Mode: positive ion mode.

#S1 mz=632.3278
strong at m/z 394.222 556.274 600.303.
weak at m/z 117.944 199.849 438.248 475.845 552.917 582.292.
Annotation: Neutral losses: CH4O to 600.303. Candidate ion formulas, none certain: C30H50NO13+, score 0.71. If right, neutral C30H46O13, [M+NH4]+. If C30H50NO13+: peaks explained: 600.303 C29H46NO12+, 582.292 C29H44NO11+, 556.274 C27H42NO11+, 438.248 C23H36NO7+, 394.222 C21H32NO6+. RT 119 s.

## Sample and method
Organism or sample type: Zamia pumila
Mass spectrometer: Orbitrap Fusion
Sample: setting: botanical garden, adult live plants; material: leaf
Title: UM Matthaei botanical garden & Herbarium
